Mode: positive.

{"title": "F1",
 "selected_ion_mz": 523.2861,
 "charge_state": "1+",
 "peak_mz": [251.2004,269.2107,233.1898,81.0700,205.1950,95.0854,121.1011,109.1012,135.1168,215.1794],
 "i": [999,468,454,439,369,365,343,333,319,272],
 "assignment": ["C16H27O2+","C16H29O3+","C16H25O+","C6H9+","C15H25+","C7H11+","C9H13+","C8H13+","C10H15+","C16H23+"]}
Annotation: Ion C23H43N2O11+, likely [M+NH4]+ of C23H39NO11; structure open. Retention 4.4 min.

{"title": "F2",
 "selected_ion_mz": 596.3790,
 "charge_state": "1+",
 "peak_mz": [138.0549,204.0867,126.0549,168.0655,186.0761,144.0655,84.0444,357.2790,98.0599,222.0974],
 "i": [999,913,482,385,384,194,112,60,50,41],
 "assignment": ["C7H8NO2+","C8H14NO5+","C6H8NO2+","C8H10NO3+","C8H12NO4+","C6H10NO3+","C4H6NO+","C24H37O2+","C5H8NO+","C8H16NO6+"]}
Annotation: [M+H]+ of C32H53NO9; a weak lead is CC(=O)NC1C(OC2CC3C4CCC(C(C)CCC(=O)O)C4(C)CCC3C3(C)CCC(O)CC23)OC(CO)C(O)C1O or something close to it. Class: Steroids and steroid derivatives. Retention 4.4 min.
Candidates for C32H53NO9 [M+H]+, with the chance of each: CC(=O)NC1C(OC2CC3C4CCC(C(C)CCC(=O)O)C4(C)CCC3C3(C)CCC(O)CC23)OC(CO)C(O)C1O (11%); CC(=O)NC1C(OC2CCC3(C)C(C2)CC(O)C2C3CCC3(C)C(C(C)CCC(=O)O)CCC23)OC(CO)C(O)C1O (8%); CC(=O)NC1C(OC2CC3CC(O)CCC3(C)C3CCC4(C)C(C(C)CCC(=O)O)CCC4C23)OC(CO)C(O)C1O (5%); CC(=O)NC1C(OC2CCC3(C)C(CCC4C3CC(O)C3(C)C(C(C)CCC(=O)O)CCC43)C2)OC(CO)C(O)C1O (5%); CC(=O)NC1C(OC2CCC3(C)C(C2)C(O)CC2C4CCC(C(C)CCC(=O)O)C4(C)CCC23)OC(CO)C(O)C1O (4%); not listed (67%)

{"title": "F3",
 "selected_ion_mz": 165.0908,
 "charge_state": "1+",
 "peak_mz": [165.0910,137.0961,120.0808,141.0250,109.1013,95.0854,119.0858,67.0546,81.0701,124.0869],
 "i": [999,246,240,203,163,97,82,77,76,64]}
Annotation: Losses from the precursor: CO to 137.0961, CH2O2 to 119.0858. By mass alone: 137.0961 C9H13O+, 124.0869 C6H10N3+, 120.0808 C8H10N+, 119.0858 C9H11+, 109.1013 C8H13+, 95.0854 C7H11+, 81.0701 C6H9+, 67.0546 C5H7+. Often a marker: 120.0808 (phenylalanine immonium); isomers are possible. Retention 4.4 min.

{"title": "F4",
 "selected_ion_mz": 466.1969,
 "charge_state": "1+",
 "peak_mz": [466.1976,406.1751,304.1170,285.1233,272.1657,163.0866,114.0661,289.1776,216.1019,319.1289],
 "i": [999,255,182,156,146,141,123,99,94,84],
 "assignment": ["C25H28N3O6+ (precursor)","C23H24N3O4+ (loss of C2H4O2)","C16H18NO5+","C16H17N2O3+","C17H22NO2+","C9H11N2O+","C4H8N3O+","C16H23N3O2+•","C13H14NO2+","C16H19N2O5+"]}
Annotation: Best ion formula, uncertain: C25H28N3O6+. Retention 4.4 min.
Candidates for C25H27N3O6 [M+H]+, with the chance of each: Uroerythrin, C=CC1=C(C)C(=O)N=C1C=c1[nH]c(=Cc2[nH]c(O)c(C)c2CCC(=O)O)c(CCC(=O)O)c1C (8%); C=CC1=C(C)C(=Cc2[nH]c(C=C3NC(=O)C(C)=C3CCC(=O)O)c(CCC(=O)O)c2C)NC1=O (6%); C=CC1=C(C)C(=O)NC1=Cc1[nH]c(C=C2NC(=O)C(C)=C2CCC(=O)O)c(CCC(=O)O)c1C (6%); C=CC1=C(C)C(C=c2[nH]c(=Cc3[nH]c(O)c(C)c3CCC(=O)O)c(CCC(=O)O)c2C)=NC1=O (4%); not listed (76%)

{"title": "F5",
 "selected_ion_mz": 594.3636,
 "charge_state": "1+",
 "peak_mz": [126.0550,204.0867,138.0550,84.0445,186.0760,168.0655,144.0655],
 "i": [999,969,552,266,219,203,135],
 "assignment": ["C6H8NO2+","C8H14NO5+","C7H8NO2+","C4H6NO+","C8H12NO4+","C8H10NO3+","C6H10NO3+"]}
Annotation: [M+H]+ of C32H51NO9; a weak lead is CC(=O)NC1C(OC2C=C3CC(O)CCC3(C)C3CCC4(C)C(C(C)CCC(=O)O)CCC4C23)OC(CO)C(O)C1O or something close to it. Class: Steroids and steroid derivatives. Retention 4.4 min.
Candidates, with the chance of each: CC(=O)NC1C(OC2C=C3CC(O)CCC3(C)C3CCC4(C)C(C(C)CCC(=O)O)CCC4C23)OC(CO)C(O)C1O as [M+H]+ (34%); CC(=O)NC1C(OC2CCC3(C)C(C2)C(O)C(O)C2C4CCC(C(C)CCC(=O)O)C4(C)CCC23)OC(CO)C(O)C1O as [M+H-H2O]+ (8%); not listed (58%)

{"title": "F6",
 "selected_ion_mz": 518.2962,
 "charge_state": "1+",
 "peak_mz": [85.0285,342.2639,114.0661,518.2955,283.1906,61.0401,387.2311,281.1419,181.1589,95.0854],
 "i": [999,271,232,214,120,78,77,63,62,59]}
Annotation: Losses from the precursor: C6H8O6 to 342.2639. By mass alone: 114.0661 C4H8N3O+, 95.0854 C7H11+, 85.0285 C4H5O2+. Formula candidates: C26H40N5O6+ 0.11. Retention 4.4 min.

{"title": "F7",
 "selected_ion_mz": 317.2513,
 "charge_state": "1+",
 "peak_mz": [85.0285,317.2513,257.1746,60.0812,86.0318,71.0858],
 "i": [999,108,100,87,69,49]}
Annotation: Best ion formula, uncertain: C17H34NO4+. The selected precursor is its M+1 isotope peak. Retention 4.5 min.

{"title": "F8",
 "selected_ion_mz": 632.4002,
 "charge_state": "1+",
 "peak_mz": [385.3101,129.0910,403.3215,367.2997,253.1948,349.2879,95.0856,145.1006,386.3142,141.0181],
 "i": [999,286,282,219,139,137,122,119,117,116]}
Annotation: Ion C32H58NO11+, likely [M+NH4]+ of C32H54O11; structure open. Retention 4.5 min.

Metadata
Source: Homo sapiens
Instrument: Q Exactive
Study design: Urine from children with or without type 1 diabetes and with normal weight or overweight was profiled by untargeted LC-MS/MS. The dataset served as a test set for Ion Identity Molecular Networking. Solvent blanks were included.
Method: C18 RP-UHPLC, positive mode, Q Exactive
Material: urine
Data set: IIN - Seed Urine Data
